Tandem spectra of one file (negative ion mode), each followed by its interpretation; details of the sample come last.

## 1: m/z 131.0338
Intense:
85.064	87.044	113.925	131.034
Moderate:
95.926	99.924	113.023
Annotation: Precursor loses CO2 to 87.044. Formula: undetermined. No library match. The spectrum may be mixed. Retention 1768 s. Energy setting: 21.5.

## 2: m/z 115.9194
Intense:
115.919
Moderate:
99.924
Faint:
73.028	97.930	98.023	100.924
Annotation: Reads as inorganic or metal-containing ion. A better scan would help confirm this. Retention 1765 s. Energy setting: 21.5.

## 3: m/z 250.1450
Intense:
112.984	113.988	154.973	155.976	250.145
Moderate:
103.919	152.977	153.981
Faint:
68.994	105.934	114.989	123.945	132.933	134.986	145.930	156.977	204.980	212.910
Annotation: Reads as inorganic or metal-containing ion. The spectrum may be mixed. Retention 1765 s. Energy setting: 21.5.

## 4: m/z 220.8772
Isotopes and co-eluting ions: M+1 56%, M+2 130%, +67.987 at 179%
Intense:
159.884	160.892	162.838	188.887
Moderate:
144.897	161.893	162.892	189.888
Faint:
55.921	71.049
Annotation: Reads as inorganic or metal-containing ion. Retention 1766 s. Energy setting: 21.5.

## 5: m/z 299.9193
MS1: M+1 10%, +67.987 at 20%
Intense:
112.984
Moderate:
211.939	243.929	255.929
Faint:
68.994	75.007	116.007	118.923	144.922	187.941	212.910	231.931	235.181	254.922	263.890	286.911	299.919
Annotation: Reads as inorganic or metal-containing ion. Retention 1766 s. Energy setting: 21.5.

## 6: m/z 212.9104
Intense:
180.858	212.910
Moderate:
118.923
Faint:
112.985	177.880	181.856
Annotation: Reads as inorganic or metal-containing ion. The spectrum may be mixed. Retention 1766 s. Energy setting: 21.5.

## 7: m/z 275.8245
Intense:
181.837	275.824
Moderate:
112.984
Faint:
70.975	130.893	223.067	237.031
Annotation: Reads as inorganic or metal-containing ion. Retention 1766 s. Energy setting: 21.5.

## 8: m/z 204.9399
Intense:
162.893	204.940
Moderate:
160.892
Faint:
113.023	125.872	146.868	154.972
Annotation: Reads as inorganic or metal-containing ion. A better scan would help confirm this. Retention 1766 s. Energy setting: 21.5.

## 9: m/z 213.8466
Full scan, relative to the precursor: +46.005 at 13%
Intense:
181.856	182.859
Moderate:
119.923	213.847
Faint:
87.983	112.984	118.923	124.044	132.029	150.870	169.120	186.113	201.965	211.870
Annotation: Reads as inorganic or metal-containing ion. Retention 1765 s. Energy setting: 21.5.

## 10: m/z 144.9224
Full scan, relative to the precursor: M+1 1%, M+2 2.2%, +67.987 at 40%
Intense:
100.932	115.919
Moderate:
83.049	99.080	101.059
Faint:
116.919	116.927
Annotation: Reads as inorganic or metal-containing ion. Retention 1767 s. Energy setting: 21.5.

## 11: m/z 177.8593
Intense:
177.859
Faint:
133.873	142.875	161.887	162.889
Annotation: Reads as inorganic or metal-containing ion. Retention 1768 s. Energy setting: 21.5.

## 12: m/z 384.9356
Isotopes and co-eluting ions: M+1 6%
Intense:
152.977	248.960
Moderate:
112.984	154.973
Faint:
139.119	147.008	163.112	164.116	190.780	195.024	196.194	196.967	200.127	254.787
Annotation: Reads as inorganic or metal-containing ion. Retention 1767 s. Energy setting: 21.5.

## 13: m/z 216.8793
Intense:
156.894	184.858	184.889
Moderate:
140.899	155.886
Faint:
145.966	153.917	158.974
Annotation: Reads as inorganic or metal-containing ion. The spectrum may be mixed. Retention 1766 s. Energy setting: 21.5.

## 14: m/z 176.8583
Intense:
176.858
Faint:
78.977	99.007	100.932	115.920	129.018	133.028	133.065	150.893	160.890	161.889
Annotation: Reads as inorganic or metal-containing ion. A better scan would help confirm this. Retention 1767 s. Energy setting: 21.5.

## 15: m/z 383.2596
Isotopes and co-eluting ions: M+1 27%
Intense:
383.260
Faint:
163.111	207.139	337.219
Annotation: Ion C25H35O3-, likely [M-H]- of C25H36O3; structure open. Retention 1765 s. Energy setting: 21.5.

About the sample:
Source: Solanum lycopersicum
Mass spectrometer: Thermo Q Exactive Plus Orbitrap
Method: C30 reversed phase, negative mode
Extract: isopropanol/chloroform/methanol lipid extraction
Strain: Moneymaker
Treatment: control (no waterlogging)
Material: roots
Sample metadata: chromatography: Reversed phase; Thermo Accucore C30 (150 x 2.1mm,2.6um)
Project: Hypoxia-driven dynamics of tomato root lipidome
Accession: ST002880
